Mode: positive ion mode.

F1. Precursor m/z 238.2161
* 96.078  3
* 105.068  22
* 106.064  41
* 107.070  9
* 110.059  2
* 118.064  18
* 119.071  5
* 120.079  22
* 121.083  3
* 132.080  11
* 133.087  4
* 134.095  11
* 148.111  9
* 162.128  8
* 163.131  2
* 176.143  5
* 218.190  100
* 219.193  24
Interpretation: Ion C15H28NO+, likely [M+H]+ of C15H27NO; structure open. Observed at 6.9 min.

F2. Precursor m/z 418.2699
* 107.048  5 C7H7O+
* 116.069  12 C5H10NO2+
* 128.105  93 C7H14NO+
* 129.108  15
* 130.064  4
* 132.080  8 C9H10N+
* 133.063  14 C9H9O+
* 133.083  4
* 140.142  4 C9H18N+
* 149.022  43 C8H5O3+
* 150.091  52 C9H12NO+
* 151.094  7
* 152.106  4
* 156.101  26 C8H14NO2+
* 217.169  5 C14H21N2+
* 228.135  5 C15H18NO+
* 230.117  4 C14H16NO2+
* 263.175  100
* 264.177  19
* 269.186  15
* 400.263  5
* 416.264  3
Interpretation: Ion C23H36N3O4+, likely [M+H]+ of C23H35N3O4; structure open. Likely class: Carboxylic acids and derivatives. (p = 0.89). Observed at 7.1 min.
Possible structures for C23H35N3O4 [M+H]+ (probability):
- CC(=O)NC(CC(C)C)C(=O)NC(CC(C)C)C(=O)NC(C=O)Cc1ccccc1 0.16
- other 0.84

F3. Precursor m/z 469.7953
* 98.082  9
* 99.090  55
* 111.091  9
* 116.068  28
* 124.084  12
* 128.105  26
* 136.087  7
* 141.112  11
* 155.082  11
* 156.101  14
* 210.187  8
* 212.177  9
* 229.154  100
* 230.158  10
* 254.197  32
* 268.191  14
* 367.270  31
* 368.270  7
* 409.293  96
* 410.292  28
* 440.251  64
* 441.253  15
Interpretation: By mass alone: 116.068 C5H10NO2+, 99.090 C5H11N2+. Observed at 7.1 min.

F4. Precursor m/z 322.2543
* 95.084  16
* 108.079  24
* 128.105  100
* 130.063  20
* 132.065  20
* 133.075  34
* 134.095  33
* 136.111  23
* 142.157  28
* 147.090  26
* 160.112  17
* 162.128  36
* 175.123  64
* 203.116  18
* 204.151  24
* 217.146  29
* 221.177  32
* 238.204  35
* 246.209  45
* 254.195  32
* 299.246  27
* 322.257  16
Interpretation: By mass alone: 142.157 C9H20N+, 136.111 C9H14N+. Observed at 7.3 min.

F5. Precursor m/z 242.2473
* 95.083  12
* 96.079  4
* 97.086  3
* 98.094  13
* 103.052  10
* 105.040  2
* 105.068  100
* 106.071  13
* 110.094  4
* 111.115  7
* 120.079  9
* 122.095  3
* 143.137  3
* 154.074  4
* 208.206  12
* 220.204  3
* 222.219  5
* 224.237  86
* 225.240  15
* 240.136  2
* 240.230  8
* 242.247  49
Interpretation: Ion C15H32NO+, likely [M+H]+ of C15H31NO; structure open. Observed at 7.3 min.

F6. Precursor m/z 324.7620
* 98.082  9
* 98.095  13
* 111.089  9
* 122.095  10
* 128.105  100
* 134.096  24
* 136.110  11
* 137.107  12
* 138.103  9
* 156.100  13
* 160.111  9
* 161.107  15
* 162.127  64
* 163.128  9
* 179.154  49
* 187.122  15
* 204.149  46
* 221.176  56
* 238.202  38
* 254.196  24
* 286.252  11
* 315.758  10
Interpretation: By mass alone: 98.095 C6H12N+. Observed at 7.7 min.

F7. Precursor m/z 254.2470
* 96.079  8 C6H10N+
* 97.086  4
* 97.099  4 C7H13+
* 98.095  86 C6H12N+
* 99.098  7
* 108.080  2
* 110.095  10 C7H12N+
* 118.063  2
* 122.095  4 C8H12N+
* 124.111  3
* 125.131  22 C9H17+
* 157.158  12 C10H21O+ (loss of C6H11N)
* 194.191  3
* 220.206  4 C15H26N+ (loss of CH6O)
* 222.221  100 C15H28N+ (loss of CH4O)
* 223.224  15
* 224.235  3
* 252.174  4
* 254.247  78 C16H32NO+ (precursor)
Interpretation: Ion C16H32NO+, likely [M+H]+ of C16H31NO; structure open. (p = 0.87). Observed at 7.9 min.

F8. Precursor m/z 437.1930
* 105.067  1
* 107.084  2
* 108.088  1
* 119.084  11 C9H11+
* 120.088  6
* 121.091  1
* 130.055  1
* 135.079  5 C9H11O+
* 136.083  2
* 303.120  3
* 304.126  1
* 437.193  100 C24H30NaO6+ (precursor)
Interpretation: [M+Na]+ of C24H30O6; a weak lead is Dimethyldibenzylidene sorbitol, Cc1ccc(C2OC3COC(c4ccc(C)c(C)c4)OC3C(C(O)CO)O2)cc1C or something close to it. This scan alone may not settle the call. (p = 0.51). Observed at 8.8 min.
Possible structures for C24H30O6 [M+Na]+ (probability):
- Dimethyldibenzylidene sorbitol, Cc1ccc(C2OC3COC(c4ccc(C)c(C)c4)OC3C(C(O)CO)O2)cc1C 0.16
- CCc1ccc(C2OC3COC(c4ccc(CC)cc4)OC3C(C(O)CO)O2)cc1 0.15
- Cc1cc(C)cc(C2OC3COC(c4cc(C)cc(C)c4)OC3C(C(O)CO)O2)c1 0.03
- other 0.66

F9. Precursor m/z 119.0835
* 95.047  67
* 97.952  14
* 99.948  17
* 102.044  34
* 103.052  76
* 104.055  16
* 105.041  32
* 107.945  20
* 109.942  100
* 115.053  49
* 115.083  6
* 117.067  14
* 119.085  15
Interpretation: Best ion formula, uncertain: C9H11+. This scan alone may not settle the call. Some main peaks are unassigned, so the spectrum may be mixed. Observed at 8.8 min.

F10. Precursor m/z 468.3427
* 95.085  11 C7H11+
* 112.111  14 C7H14N+
* 153.126  52 C10H17O+
* 154.158  36 C10H20N+
* 158.117  30 C8H16NO2+
* 170.156  16
* 198.966  18
* 203.138  28 C9H19N2O3+
* 225.194  22 C13H25N2O+
* 238.216  81 C15H28NO+
* 239.219  11
* 256.226  31 C15H30NO2+
* 266.212  54 C16H28NO2+
* 271.201  26 C14H27N2O3+
* 284.222  19 C16H30NO3+
* 311.089  17
* 327.265  50
* 355.080  29
* 355.258  26
* 385.292  41 C22H41O5+ (loss of C3H5N3)
* 440.349  100 C24H46N3O4+ (loss of CO)
* 441.350  20
Interpretation: [M+H]+ of C25H45N3O5; a weak lead is Xefoampeptide D, CCCCCC1CC(=O)NC(CC(C)C)C(=O)NC(CC(C)C)C(=O)NC(C(C)C)C(=O)O1 or something close to it. Likely class: Peptidomimetics. (p = 0.51). Observed at 10.2 min.
Possible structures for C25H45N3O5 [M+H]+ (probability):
- Xefoampeptide D, CCCCC1CC(=O)NC(CC(C)C)C(=O)NC(CC(C)C)C(=O)NC(C(C)(C)C)C(=O)O1 0.13
- CCCCCCCC1CC(=O)NC(CC(C)C)C(=O)NC(CC(C)C)C(=O)NC(C)C(=O)O1 (in silico) 0.09
- other 0.78

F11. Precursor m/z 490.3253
* 119.084  3 C9H11+
* 133.087  1
* 153.126  2 C10H17O+
* 154.083  1
* 203.140  1
* 208.205  1 C14H26N+
* 238.216  3 C15H28NO+
* 239.222  1
* 249.196  3 C15H25N2O+
* 285.227  1
* 306.204  8
* 308.210  1
* 373.282  8
* 374.288  3
* 389.315  4
* 390.319  2 C21H44NO5+
* 419.288  22
* 420.288  7
* 441.352  2
* 469.350  1
* 487.229  1
* 490.324  100 C25H45N3NaO5+ (precursor)
Interpretation: Best ion formula, uncertain: C25H45N3NaO5+. This scan alone may not settle the call. (p = 0.71). Observed at 10.2 min.

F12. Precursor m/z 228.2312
* 95.084  3 C7H11+
* 96.090  2
* 96.935  2
* 100.074  2 C5H10NO+
* 102.089  26 C5H12NO+
* 109.099  4 C8H13+
* 111.116  2 C8H15+
* 113.963  3
* 116.105  13 C6H14NO+
* 116.950  2
* 116.974  2
* 124.965  3
* 128.954  3
* 134.095  3
* 144.080  4
* 145.927  3
* 146.095  5
* 153.991  3
* 165.056  3
* 180.077  3
* 185.104  3
* 228.232  100 C14H30NO+ (precursor)
Interpretation: Best ion formula, uncertain: C14H30NO+. (p = 0.59). Observed at 10.9 min.
Possible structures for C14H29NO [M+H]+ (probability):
- NN-Dimethyllauramide, CCCCCCCCCCCC(=O)N(C)C 0.31
- Tetradecanamide, CCCCCCCCCCCCCC(N)=O 0.03
- other 0.66

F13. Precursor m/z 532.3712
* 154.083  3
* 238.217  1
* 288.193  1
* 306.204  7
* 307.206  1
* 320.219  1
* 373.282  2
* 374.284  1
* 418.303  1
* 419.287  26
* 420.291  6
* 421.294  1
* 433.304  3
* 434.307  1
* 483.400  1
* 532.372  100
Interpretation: Best ion formula, uncertain: C28H51N3NaO5+. (p = 0.60). Observed at 11.4 min.

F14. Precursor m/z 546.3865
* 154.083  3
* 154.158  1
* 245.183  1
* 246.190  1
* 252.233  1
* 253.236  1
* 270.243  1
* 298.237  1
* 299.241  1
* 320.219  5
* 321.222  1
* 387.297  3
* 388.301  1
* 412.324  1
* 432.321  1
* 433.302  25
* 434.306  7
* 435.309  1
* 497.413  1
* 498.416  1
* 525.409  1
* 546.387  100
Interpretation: Ion C29H53N3NaO5+, likely [M+Na]+ of C29H53N3O5; structure open. (p = 0.70). Observed at 11.8 min.

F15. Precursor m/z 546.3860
* 154.082  2
* 245.185  1
* 252.230  1
* 253.233  1
* 271.245  1
* 298.236  1
* 299.240  1 C18H32N2Na+
* 320.219  5
* 321.223  1
* 384.329  1
* 387.298  3
* 412.323  1
* 433.303  21
* 434.306  6
* 435.310  1
* 497.413  2
* 498.414  1
* 525.407  1
* 546.387  100 C29H53N3NaO5+ (precursor)
Interpretation: Ion C29H53N3NaO5+, likely [M+Na]+ of C29H53N3O5; structure open. (p = 0.70). Observed at 11.8 min.

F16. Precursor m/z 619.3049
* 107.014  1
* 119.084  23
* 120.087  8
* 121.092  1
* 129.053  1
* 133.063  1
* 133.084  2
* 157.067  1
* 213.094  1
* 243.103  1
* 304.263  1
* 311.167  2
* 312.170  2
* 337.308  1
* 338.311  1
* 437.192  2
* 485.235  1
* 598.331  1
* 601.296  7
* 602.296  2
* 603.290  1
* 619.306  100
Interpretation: Precursor loses H2O to 601.296. Formula candidates: C35H41F2N4O4+ (93% of fragment height). If right, neutral C35H40F2N4O4, [M+H]+. If C35H41F2N4O4+: fragment formulas: 601.296 C35H39F2N4O3+, 157.067 C5H11F2O3+, 129.053 C6H9O3+, 119.084 C9H11+. Observed at 12.4 min.

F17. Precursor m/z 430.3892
* 226.951  2
* 311.294  100 C20H39O2+
* 312.298  24
* 313.302  2
* 430.389  27 C25H52NO4+ (precursor)
Interpretation: [M]+ of C25H52NO4; a weak lead is bis(2-hydroxyethyl)-methyl-(2-octadecanoyloxyethyl)azanium, CCCCCCCCCCCCCCCCCC(=O)OCC[N+](C)(CCO)CCO or something close to it. (p = 0.62). Observed at 12.5 min.
Possible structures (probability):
- bis(2-hydroxyethyl)-methyl-(2-octadecanoyloxyethyl)azanium, CCCCCCCCCCCCCCCCCC(=O)OCC[N+](C)(CCO)CCO as [M]+ 0.62
- 2-(2-prop-2-enoxyethoxy)ethyl octadecanoate, C=CCOCCOCCOC(=O)CCCCCCCCCCCCCCCCC as [M+NH4]+ 0.04
- 2-[2-[2-(methylamino)ethoxy]ethoxy]ethyl octadecanoate, CCCCCCCCCCCCCCCCCC(=O)OCCOCCOCCNC as [M+H]+ 0.03
- other 0.31

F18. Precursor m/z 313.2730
* 95.084  70 C7H11+
* 96.087  8
* 97.064  3 C6H9O+
* 97.099  23 C7H13+
* 99.114  9 C7H15+
* 103.074  13 C5H11O2+
* 107.084  3 C8H11+
* 109.100  28 C8H13+
* 110.102  3
* 111.079  3
* 111.115  9 C8H15+
* 117.089  5 C6H13O2+
* 121.099  4 C9H13+
* 123.115  14 C9H15+
* 125.094  2
* 131.106  3 C7H15O2+
* 137.132  5 C10H17+
* 239.237  10 C16H31O+ (loss of C3H6O2)
* 257.248  16 C16H33O2+ (loss of C3H4O)
* 258.250  3
* 275.258  3 C16H35O3+ (loss of C3H2)
* 313.273  100 C19H37O3+ (precursor)
Interpretation: Likely the lipid MG 16:0 (C19H38O4, [M+H-H2O]+). (p = 0.73). Observed at 12.6 min.

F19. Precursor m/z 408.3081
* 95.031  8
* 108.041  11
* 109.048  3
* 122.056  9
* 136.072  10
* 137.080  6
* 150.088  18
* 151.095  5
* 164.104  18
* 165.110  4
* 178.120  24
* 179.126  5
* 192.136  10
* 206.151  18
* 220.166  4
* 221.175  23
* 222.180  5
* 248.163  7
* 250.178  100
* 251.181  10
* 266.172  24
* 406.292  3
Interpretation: Formula candidates: C24H42NO4+ (93% of fragment height). If C24H42NO4+: fragment formulas: 266.172 C15H24NO3+, 250.178 C15H24NO2+, 248.163 C15H22NO2+, 220.166 C14H22NO+, 206.151 C13H20NO+, 192.136 C12H18NO+, 178.120 C11H16NO+, 164.104 C10H14NO+, 151.095 C6H15O4+, 137.080 C5H13O4+, 95.031 C2H7O4+. Observed at 12.9 min.

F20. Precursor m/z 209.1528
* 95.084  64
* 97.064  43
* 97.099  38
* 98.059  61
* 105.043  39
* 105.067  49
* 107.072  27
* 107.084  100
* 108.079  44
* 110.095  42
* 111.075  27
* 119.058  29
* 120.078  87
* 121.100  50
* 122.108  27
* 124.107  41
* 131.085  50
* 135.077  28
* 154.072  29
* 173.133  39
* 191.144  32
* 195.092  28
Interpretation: Composition C13H21O2+; not identified further. Some main peaks are unassigned, so the spectrum may be mixed. Observed at 13.1 min.

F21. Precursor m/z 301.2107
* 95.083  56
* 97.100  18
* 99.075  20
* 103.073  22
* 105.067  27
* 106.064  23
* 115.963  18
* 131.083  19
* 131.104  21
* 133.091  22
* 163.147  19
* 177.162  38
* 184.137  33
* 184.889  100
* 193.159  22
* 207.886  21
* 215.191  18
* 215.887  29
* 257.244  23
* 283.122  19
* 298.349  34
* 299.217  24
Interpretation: By mass alone: 97.100 C7H13+. Observed at 13.2 min.

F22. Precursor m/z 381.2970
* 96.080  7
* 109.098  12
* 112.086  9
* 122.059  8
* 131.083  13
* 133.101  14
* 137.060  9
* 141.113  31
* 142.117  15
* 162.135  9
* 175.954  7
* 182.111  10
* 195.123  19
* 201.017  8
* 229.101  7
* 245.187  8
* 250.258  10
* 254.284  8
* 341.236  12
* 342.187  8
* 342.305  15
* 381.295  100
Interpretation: Composition C21H42NaO4+; not identified further. This scan alone may not settle the call. Observed at 13.4 min.

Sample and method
Source: Xenorhabdus
Instrument: impact
Preparation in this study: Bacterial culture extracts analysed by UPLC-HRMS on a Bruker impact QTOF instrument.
Data set: Xenorhabdus Photorhabdus GoetheUni
Keywords: Xenorhabdus, Photorhabus
